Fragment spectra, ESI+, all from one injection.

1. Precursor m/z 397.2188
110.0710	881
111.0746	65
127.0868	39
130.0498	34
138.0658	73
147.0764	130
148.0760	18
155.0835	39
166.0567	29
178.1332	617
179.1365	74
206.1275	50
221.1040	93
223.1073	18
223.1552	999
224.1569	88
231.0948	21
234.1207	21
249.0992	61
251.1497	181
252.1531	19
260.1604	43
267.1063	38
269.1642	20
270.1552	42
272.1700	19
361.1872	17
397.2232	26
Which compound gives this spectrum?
Tentatively CC(C)CC(NC(=O)C(N)Cc1cnc[nH]1)C(=O)NC(CCC(N)=O)C(=O)O or a related isomer (C17H28N6O5, [M+H]+). Class: Polypeptides. Estimated probability 0.52. Elutes at 63 s.
Possible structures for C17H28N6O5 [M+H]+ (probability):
- CC(C)CC(NC(=O)C(N)Cc1cnc[nH]1)C(=O)NC(CCC(N)=O)C(=O)O 10%
- CCC(C)C(NC(=O)C(N)Cc1cnc[nH]1)C(=O)NC(CCC(N)=O)C(=O)O 4%
- something else 86%
Assigned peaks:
- 110.0710 C5H8N3+
- 138.0658 C6H8N3O+
- 147.0764 C5H11N2O3+
- 178.1332 C10H16N3+
- 206.1275 C11H16N3O+
- 223.1552 C11H19N4O+
- 251.1497 C12H19N4O2+
- 260.1604 C11H22N3O4+
- 270.1552 C11H20N5O3+

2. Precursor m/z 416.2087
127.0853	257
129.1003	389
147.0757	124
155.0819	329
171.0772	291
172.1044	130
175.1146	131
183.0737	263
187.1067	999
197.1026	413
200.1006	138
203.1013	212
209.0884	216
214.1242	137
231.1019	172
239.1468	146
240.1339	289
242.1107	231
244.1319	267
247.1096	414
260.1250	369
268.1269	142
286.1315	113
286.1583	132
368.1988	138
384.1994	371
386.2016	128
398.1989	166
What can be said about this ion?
Precursor loses H2O to 398.1989. Small ions: 147.0757 C5H11N2O3+. No confident formula. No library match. Elutes at 123 s.

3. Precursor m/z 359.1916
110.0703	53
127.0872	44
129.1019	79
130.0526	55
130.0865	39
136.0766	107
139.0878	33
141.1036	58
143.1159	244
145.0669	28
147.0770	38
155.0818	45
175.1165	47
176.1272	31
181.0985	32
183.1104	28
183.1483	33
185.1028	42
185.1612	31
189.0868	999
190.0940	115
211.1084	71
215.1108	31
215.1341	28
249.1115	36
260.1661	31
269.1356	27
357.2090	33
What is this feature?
Tentative composition C15H27N4O6+. Another ion of the same compound would help confirm this. Estimated probability 0.60. Elutes at 133 s.
Assigned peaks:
- 110.0703 C5H8N3+
- 127.0872 C6H11N2O+
- 129.1019 C6H13N2O+
- 155.0818 C7H11N2O2+
- 185.1028 C7H13N4O2+
- 189.0868 C7H13N2O4+

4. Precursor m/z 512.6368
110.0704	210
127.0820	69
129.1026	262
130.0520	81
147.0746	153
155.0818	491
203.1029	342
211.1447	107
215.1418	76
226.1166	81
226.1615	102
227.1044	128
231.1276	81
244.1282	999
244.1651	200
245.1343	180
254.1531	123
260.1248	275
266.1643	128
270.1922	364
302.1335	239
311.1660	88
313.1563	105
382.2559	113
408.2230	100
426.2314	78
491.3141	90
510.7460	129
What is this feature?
Small ions: 129.1026 C6H13N2O+, 110.0704 C5H8N3+. No confident formula. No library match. Elutes at 190 s.

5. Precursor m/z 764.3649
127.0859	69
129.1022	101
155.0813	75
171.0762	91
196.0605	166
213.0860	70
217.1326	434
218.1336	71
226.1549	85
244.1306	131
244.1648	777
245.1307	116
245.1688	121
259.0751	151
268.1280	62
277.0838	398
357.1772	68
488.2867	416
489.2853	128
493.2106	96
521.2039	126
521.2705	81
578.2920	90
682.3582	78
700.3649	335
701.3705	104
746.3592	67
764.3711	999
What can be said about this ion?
Small ions: 129.1022 C6H13N2O+. No confident formula. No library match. Elutes at 227 s.

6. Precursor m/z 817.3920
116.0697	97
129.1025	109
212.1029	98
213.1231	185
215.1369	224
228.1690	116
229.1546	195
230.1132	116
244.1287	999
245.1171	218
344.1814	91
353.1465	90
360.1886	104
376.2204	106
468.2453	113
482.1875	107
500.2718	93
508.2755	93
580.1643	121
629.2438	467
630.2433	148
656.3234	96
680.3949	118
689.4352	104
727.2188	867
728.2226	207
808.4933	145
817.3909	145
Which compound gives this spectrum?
Small ions: 129.1025 C6H13N2O+, 116.0697 C5H10NO2+. No confident formula. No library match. Elutes at 309 s.

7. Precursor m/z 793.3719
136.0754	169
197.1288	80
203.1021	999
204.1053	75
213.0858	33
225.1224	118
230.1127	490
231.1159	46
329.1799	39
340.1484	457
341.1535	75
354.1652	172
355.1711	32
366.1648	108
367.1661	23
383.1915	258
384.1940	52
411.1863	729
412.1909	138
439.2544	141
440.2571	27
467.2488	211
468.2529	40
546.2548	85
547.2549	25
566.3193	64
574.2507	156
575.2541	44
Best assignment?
Ion C35H53N8O13+, likely [M+NH4]+ of C35H49N7O13; structure open. Estimated probability 0.71. Elutes at 345 s.
Assigned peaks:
- 136.0754 C8H10NO+
- 197.1288 C10H17N2O2+
- 225.1224 C11H17N2O3+

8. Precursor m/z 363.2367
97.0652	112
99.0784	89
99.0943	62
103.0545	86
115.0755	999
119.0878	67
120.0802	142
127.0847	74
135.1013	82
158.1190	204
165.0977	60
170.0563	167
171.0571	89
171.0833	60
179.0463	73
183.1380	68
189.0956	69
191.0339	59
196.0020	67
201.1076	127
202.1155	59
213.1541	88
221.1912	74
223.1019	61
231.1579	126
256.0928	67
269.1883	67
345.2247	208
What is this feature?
Precursor loses H2O to 345.2247. Small ions: 135.1013 C6H15O3+, 120.0802 C8H10N+, 115.0755 C6H11O2+, 103.0545 C8H7+, 97.0652 C6H9O+. No confident formula. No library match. Elutes at 357 s.

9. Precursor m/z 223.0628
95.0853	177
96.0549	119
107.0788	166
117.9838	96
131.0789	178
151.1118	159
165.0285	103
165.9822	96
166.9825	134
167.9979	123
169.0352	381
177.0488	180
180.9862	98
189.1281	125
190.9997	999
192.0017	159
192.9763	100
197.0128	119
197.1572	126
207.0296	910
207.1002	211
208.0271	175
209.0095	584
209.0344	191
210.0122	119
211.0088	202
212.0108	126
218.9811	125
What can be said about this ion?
Small ions: 96.0549 C4H6N3+, 95.0853 C7H11+. No confident formula. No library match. Elutes at 361 s.

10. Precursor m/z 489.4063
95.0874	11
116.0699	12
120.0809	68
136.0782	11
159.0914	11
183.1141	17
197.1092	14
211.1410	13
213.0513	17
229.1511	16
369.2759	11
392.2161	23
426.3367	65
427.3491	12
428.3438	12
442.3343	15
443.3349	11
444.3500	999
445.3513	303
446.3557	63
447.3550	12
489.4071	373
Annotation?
Precursor loses C2H7N to 444.3500. Small ions: 120.0809 C8H10N+. No confident formula. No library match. Elutes at 363 s.

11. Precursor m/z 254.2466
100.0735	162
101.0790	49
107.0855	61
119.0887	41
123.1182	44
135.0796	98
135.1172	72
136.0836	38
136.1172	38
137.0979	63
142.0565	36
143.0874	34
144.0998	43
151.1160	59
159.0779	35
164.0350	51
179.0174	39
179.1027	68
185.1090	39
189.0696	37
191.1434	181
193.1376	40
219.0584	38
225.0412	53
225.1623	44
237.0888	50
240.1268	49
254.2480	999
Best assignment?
Ion formula C16H32NO+; adduct and structure open. Another ion of the same compound would help confirm this. Elutes at 376 s.

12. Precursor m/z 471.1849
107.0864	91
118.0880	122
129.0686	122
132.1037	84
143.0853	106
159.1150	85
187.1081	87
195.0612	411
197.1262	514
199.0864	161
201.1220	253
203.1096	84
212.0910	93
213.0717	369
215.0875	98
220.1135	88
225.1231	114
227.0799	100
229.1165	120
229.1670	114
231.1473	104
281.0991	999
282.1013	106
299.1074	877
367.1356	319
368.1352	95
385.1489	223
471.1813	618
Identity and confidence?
Small ions: 143.0853 C11H11+. No confident formula. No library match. Elutes at 379 s.

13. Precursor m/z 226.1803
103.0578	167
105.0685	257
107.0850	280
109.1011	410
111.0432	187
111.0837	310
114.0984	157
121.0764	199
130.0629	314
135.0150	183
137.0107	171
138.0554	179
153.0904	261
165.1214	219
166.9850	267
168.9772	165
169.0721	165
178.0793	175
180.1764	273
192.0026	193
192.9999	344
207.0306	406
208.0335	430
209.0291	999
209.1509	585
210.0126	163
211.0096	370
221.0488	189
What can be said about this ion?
Tentative composition C13H24NO2+. Elutes at 389 s.

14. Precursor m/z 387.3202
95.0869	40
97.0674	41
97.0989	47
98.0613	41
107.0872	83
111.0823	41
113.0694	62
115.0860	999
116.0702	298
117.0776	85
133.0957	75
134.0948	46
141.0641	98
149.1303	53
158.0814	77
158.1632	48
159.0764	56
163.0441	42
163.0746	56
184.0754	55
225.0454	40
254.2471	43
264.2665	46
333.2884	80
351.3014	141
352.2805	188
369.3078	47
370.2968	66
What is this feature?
Tentatively 3-hydroxyhexadecanoyl ornithine, CCCCCCCCCCCCCC(O)CC(=O)NC(CCCN)C(=O)O or a related isomer (C21H42N2O4, [M+H]+). This scan alone may not settle the call. Estimated probability 0.54. Elutes at 397 s.
Assigned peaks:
- 115.0860 C5H11N2O+
- 116.0702 C5H10NO2+
- 133.0957 C5H13N2O2+
- 158.0814 C7H12NO3+
- 159.0764 C6H11N2O3+
- 163.0746 C10H11O2+
- 254.2471 C16H32NO+
- 264.2665 C18H34N+
- 333.2884 C21H37N2O+ loss of 3 H2O
- 351.3014 C21H39N2O2+ loss of 2 H2O
- 369.3078 C21H41N2O3+ loss of H2O

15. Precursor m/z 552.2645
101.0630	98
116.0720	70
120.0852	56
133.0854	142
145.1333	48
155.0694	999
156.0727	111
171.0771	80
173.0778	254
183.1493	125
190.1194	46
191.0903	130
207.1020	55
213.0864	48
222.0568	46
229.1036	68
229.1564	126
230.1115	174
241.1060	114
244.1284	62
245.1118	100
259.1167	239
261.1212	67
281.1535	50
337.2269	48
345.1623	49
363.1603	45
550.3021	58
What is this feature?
[M+NH4]+ of C24H38O13, probably CC(O)CC(=O)OC(C)CC(=O)OC(C)CC(=O)OC(C)CC(=O)OC(C)CC(=O)OC(C)CC(=O)O. Class: Carboxylic acids and derivatives. Another ion of the same compound would help confirm this. Estimated probability 0.75. Elutes at 400 s.
Assigned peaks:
- 133.0854 C6H13O3+
- 155.0694 C8H11O3+
- 191.0903 C8H15O5+
- 207.1020 C12H15O3+
- 241.1060 C12H17O5+
- 259.1167 C12H19O6+
- 281.1535 C19H21O2+

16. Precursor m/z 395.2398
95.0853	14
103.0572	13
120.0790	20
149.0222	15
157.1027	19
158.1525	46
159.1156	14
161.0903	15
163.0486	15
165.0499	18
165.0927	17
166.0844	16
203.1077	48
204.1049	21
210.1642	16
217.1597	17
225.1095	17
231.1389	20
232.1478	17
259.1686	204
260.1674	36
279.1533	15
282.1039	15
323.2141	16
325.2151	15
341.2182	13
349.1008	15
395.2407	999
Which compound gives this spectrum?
Small ions: 159.1156 C12H15+, 95.0853 C7H11+. No confident formula. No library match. Elutes at 402 s.

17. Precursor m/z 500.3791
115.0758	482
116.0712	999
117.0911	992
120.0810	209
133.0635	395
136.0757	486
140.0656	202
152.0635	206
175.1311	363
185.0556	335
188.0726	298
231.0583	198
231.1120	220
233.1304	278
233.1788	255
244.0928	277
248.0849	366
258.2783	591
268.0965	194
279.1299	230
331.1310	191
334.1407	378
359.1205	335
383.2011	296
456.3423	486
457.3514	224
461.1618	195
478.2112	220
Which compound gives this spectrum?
Tentative composition C24H54NO9+. Elutes at 403 s.

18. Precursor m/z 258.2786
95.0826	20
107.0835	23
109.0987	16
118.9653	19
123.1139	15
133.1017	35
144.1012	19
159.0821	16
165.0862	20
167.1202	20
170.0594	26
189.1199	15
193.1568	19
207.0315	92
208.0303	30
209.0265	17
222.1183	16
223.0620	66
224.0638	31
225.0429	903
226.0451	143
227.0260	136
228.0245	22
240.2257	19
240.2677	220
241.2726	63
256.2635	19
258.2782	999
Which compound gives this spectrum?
Reads as siloxane background ion. Estimated probability 0.95. Elutes at 403 s.

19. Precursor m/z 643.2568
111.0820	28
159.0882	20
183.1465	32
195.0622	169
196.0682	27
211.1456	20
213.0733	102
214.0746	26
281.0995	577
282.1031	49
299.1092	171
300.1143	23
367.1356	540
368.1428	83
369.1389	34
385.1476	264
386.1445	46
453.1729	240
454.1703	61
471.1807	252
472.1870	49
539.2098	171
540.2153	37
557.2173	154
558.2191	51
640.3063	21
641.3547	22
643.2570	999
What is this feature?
[M+Na]+ of C28H44O15, probably CC(O)CC(=O)OC(C)CC(=O)OC(C)CC(=O)OC(C)CC(=O)OC(C)CC(=O)OC(C)CC(=O)OC(C)CC(=O)O. Class: Carboxylic acids and derivatives. Estimated probability 0.78. Elutes at 418 s.
Possible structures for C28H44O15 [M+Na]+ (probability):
- CC(O)CC(=O)OC(C)CC(=O)OC(C)CC(=O)OC(C)CC(=O)OC(C)CC(=O)OC(C)CC(=O)OC(C)CC(=O)O 78%
- something else 22%
Assigned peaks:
- 195.0622 C8H12NaO4+
- 213.0733 C8H14NaO5+
- 299.1092 C12H20NaO7+
- 368.1428 C16H25NaO8+•
- 471.1807 C20H32NaO11+
- 557.2173 C24H38NaO13+ loss of C4H6O2
- 643.2570 C28H44NaO15+ (precursor)

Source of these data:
Species: Staphylococcus aureus
Acquired on: maXis
Preparation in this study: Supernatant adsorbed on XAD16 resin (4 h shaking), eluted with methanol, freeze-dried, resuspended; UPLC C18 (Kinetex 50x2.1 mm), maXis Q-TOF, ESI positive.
Run details: strain: JE2; method: C18 reversed phase, ESI positive, maXis Q-TOF; medium: BHI liquid medium; material: culture supernatant XAD16 extract; setting: anaerobic culture; treatment: monoculture
Title: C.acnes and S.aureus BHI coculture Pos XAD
